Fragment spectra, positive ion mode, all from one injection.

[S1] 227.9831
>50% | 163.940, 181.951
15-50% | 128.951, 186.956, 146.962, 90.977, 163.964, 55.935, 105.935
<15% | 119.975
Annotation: Reads as inorganic or metal-containing ion. (p = 0.80). Observed at 16.5 min.

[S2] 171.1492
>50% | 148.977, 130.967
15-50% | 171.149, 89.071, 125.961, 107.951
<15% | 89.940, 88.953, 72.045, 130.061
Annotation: Ion formula probably C9H19N2O+. Some main peaks are unassigned, so the spectrum may be mixed. Observed at 16.4 min.

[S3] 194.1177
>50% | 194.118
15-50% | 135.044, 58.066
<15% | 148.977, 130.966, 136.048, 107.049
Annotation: Tentatively (4-carboxyphenyl)methyl-trimethylazanium, C[N+](C)(C)Cc1ccc(C(=O)O)cc1 (C11H16NO2, [M]+). (p = 0.57). Observed at 16.5 min.
Candidates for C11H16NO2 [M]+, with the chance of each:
57% (4-carboxyphenyl)methyl-trimethylazanium, C[N+](C)(C)Cc1ccc(C(=O)O)cc1
6% (3-carboxyphenyl)methyl-trimethylazanium, C[N+](C)(C)Cc1cccc(C(=O)O)c1
37% something else
Peak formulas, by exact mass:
58.066 C3H8N+
107.049 C7H7O+ (loss of C4H9NO)
135.044 C8H7O2+ (loss of C3H9N)
194.118 C11H16NO2+ precursor

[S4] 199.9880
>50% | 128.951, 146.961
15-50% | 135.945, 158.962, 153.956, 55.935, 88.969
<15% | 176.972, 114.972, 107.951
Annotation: Reads as inorganic or metal-containing ion. (p = 0.80). Observed at 16.6 min.

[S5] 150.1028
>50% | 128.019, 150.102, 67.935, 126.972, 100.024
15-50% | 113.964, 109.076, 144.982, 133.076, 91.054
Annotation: Ion formula probably C8H12N3+. Some main peaks are unassigned, so the spectrum may be mixed. Observed at 16.6 min.

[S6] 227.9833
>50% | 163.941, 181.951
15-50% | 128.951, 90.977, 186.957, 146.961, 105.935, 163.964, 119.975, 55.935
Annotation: Reads as inorganic or metal-containing ion. (p = 0.80). Observed at 16.6 min.

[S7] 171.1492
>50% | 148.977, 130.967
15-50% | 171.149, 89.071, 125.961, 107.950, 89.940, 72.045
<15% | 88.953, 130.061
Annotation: Ion formula probably C9H19N2O+. Some main peaks are unassigned, so the spectrum may be mixed. Observed at 17.0 min.

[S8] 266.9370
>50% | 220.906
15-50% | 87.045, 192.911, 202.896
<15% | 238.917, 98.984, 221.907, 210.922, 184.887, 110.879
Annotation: Reads as inorganic or metal-containing ion. (p = 0.80). Observed at 16.8 min.

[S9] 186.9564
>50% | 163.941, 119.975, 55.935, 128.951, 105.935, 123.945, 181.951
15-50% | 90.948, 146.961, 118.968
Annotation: Reads as inorganic or metal-containing ion. (p = 0.80). Observed at 16.8 min.

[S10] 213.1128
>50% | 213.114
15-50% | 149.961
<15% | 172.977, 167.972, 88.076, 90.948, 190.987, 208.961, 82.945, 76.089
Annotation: Reads as inorganic or metal-containing ion. (p = 0.80). Observed at 16.5 min.

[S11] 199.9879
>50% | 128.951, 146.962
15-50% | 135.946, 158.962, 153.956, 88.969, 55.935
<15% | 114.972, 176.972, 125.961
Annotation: Reads as inorganic or metal-containing ion. (p = 0.80). Observed at 16.8 min.

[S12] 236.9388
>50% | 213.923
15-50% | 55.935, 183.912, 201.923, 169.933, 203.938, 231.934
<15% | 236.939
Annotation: Reads as inorganic or metal-containing ion. (p = 0.80). Observed at 16.4 min.

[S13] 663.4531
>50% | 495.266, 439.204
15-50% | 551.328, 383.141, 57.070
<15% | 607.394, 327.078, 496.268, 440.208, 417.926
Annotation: [M+H]+ of C42H63O4P, probably Tris(2,4-di-tert-butylphenyl)phosphate, CC(C)(C)c1ccc(OP(=O)(Oc2ccc(C(C)(C)C)cc2C(C)(C)C)Oc2ccc(C(C)(C)C)cc2C(C)(C)C)c(C(C)(C)C)c1. Class: Organic phosphoric acids and derivatives. (p = 0.80). Observed at 16.8 min.
Candidates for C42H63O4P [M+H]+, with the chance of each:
80% Tris(2,4-di-tert-butylphenyl)phosphate, CC(C)(C)c1ccc(OP(=O)(Oc2ccc(C(C)(C)C)cc2C(C)(C)C)Oc2ccc(C(C)(C)C)cc2C(C)(C)C)c(C(C)(C)C)c1
20% something else
Peak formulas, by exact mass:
57.070 C4H9+ (piece *C(C)(C)C)
327.078 C18H16O4P+
383.141 C22H24O4P+
439.204 C26H32O4P+
495.266 C30H40O4P+
551.328 C34H48O4P+

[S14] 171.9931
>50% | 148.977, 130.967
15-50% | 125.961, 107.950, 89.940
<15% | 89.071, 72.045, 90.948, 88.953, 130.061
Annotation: Reads as inorganic or metal-containing ion. (p = 0.80). Observed at 16.4 min.

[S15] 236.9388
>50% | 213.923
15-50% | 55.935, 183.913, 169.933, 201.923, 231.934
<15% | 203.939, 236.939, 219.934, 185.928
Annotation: Reads as inorganic or metal-containing ion. (p = 0.80). Observed at 16.6 min.

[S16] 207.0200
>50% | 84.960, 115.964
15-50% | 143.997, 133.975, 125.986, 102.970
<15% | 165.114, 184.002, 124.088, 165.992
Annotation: Reads as inorganic or metal-containing ion. (p = 0.80). Observed at 16.5 min.

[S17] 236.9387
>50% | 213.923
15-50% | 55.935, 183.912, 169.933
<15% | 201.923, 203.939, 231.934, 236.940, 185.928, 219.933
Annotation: Reads as inorganic or metal-containing ion. (p = 0.80). Observed at 17.0 min.

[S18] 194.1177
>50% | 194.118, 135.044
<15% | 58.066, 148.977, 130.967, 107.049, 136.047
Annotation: Tentatively (4-carboxyphenyl)methyl-trimethylazanium, C[N+](C)(C)Cc1ccc(C(=O)O)cc1 (C11H16NO2, [M]+). (p = 0.57). Observed at 16.6 min.
Candidates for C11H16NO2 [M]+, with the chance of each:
57% (4-carboxyphenyl)methyl-trimethylazanium, C[N+](C)(C)Cc1ccc(C(=O)O)cc1
6% (3-carboxyphenyl)methyl-trimethylazanium, C[N+](C)(C)Cc1cccc(C(=O)O)c1
37% something else
Peak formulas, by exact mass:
58.066 C3H8N+
107.049 C7H7O+ (loss of C4H9NO)
135.044 C8H7O2+ (loss of C3H9N)
194.118 C11H16NO2+ precursor

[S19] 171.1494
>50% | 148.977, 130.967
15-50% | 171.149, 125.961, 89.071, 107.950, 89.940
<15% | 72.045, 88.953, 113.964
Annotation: Ion formula probably C9H19N2O+. Some main peaks are unassigned, so the spectrum may be mixed. Observed at 16.6 min.

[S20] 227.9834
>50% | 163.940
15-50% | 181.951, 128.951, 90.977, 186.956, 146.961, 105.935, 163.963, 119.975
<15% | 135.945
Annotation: Reads as inorganic or metal-containing ion. (p = 0.80). Observed at 16.8 min.

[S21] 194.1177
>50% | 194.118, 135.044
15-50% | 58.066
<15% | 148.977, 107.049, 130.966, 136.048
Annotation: Tentatively (4-carboxyphenyl)methyl-trimethylazanium, C[N+](C)(C)Cc1ccc(C(=O)O)cc1 (C11H16NO2, [M]+). (p = 0.57). Observed at 17.0 min.
Candidates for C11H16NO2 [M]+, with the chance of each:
57% (4-carboxyphenyl)methyl-trimethylazanium, C[N+](C)(C)Cc1ccc(C(=O)O)cc1
6% (3-carboxyphenyl)methyl-trimethylazanium, C[N+](C)(C)Cc1cccc(C(=O)O)c1
37% something else
Peak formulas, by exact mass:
58.066 C3H8N+
107.049 C7H7O+ (loss of C4H9NO)
135.044 C8H7O2+ (loss of C3H9N)
194.118 C11H16NO2+ precursor

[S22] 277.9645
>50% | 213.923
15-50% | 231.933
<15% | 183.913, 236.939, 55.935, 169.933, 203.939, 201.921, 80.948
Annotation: Reads as inorganic or metal-containing ion. (p = 0.80). Observed at 16.4 min.

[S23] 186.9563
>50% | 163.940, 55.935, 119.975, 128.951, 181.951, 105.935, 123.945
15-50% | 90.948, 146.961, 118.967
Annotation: Reads as inorganic or metal-containing ion. (p = 0.80). Observed at 16.6 min.

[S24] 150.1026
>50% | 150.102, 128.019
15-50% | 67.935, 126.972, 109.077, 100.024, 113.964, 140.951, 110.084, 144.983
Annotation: Ion formula probably C8H12N3+. Observed at 16.8 min.

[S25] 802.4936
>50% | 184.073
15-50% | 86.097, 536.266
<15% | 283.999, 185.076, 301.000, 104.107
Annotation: No confident formula. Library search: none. Observed at 17.0 min.

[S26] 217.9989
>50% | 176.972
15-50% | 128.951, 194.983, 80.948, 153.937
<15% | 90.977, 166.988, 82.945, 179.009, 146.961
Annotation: Reads as inorganic or metal-containing ion. (p = 0.80). Observed at 16.4 min.

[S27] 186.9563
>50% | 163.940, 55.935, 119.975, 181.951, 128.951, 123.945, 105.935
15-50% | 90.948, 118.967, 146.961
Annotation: Reads as inorganic or metal-containing ion. (p = 0.80). Observed at 16.9 min.

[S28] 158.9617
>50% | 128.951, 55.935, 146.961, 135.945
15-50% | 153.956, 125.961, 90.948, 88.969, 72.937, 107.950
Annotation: Reads as inorganic or metal-containing ion. (p = 0.80). Observed at 16.4 min.

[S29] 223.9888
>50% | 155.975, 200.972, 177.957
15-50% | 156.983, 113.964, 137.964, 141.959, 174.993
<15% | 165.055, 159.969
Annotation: Reads as inorganic or metal-containing ion. (p = 0.80). Observed at 16.6 min.

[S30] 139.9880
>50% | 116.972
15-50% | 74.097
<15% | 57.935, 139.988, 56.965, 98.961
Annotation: Reads as inorganic or metal-containing ion. (p = 0.80). Observed at 16.8 min.

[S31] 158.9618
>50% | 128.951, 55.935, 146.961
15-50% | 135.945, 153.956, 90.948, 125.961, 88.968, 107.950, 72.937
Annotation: Reads as inorganic or metal-containing ion. (p = 0.80). Observed at 16.8 min.

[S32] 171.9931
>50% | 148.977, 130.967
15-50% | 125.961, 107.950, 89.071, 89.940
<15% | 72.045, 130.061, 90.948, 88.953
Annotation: Reads as inorganic or metal-containing ion. (p = 0.80). Observed at 16.8 min.

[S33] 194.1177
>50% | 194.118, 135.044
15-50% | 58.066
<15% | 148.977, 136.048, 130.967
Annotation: Tentatively (4-carboxyphenyl)methyl-trimethylazanium, C[N+](C)(C)Cc1ccc(C(=O)O)cc1 (C11H16NO2, [M]+). (p = 0.57). Observed at 16.8 min.
Candidates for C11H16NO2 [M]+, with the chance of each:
57% (4-carboxyphenyl)methyl-trimethylazanium, C[N+](C)(C)Cc1ccc(C(=O)O)cc1
6% (3-carboxyphenyl)methyl-trimethylazanium, C[N+](C)(C)Cc1cccc(C(=O)O)c1
37% something else
Peak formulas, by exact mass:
58.066 C3H8N+
135.044 C8H7O2+ (loss of C3H9N)
194.118 C11H16NO2+ precursor

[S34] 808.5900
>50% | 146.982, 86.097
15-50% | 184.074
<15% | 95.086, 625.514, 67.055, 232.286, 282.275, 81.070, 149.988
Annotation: No confident formula. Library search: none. Observed at 16.9 min.

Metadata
Instrument: Q-Exactive plus
Material: NIST standard mixture
Run type: standard
Dose: 0.1 relative concentration
Method: MS1 resolution 17K, TOP4
Dataset: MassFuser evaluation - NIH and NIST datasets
